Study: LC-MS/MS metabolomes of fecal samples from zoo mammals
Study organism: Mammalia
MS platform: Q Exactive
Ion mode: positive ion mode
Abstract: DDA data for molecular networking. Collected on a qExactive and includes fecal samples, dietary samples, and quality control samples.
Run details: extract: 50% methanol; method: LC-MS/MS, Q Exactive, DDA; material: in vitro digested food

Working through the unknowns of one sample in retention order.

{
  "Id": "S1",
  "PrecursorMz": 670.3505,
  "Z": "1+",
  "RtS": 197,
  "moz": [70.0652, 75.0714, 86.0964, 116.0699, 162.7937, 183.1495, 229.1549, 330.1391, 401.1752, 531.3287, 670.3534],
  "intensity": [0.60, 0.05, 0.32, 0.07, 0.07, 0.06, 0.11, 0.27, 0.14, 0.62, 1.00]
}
No annotation.

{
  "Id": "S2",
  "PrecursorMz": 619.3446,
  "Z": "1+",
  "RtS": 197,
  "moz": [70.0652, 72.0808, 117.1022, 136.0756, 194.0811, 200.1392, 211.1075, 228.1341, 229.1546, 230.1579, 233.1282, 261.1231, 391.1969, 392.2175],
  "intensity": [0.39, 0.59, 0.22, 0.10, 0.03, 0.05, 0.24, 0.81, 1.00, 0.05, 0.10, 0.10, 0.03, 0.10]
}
[M+H]+ of C30H46N6O8; a weak lead is CCC(C)C(NC(=O)C(Cc1ccc(O)cc1)NC(=O)C(CCC(N)=O)NC(=O)C1CCCN1C(=O)C(N)C(C)C)C(=O)O or something close to it. Class: Polypeptides. (p = 0.52).
Peaks:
70.0652 = C4H8N+
72.0808 = C4H10N+
117.1022 = C5H13N2O+
136.0756 = C8H10NO+
200.1392 = C9H18N3O2+
211.1075 = C10H15N2O3+
228.1341 = C10H18N3O3+
229.1546 = C11H21N2O3+
233.1282 = C13H17N2O2+
261.1231 = C14H17N2O3+
392.2175 = C20H30N3O5+

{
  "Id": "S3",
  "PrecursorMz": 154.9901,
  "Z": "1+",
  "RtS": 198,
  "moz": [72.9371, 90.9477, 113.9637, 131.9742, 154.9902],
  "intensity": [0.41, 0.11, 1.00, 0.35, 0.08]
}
Reads as inorganic or metal-containing ion. (p = 0.80)
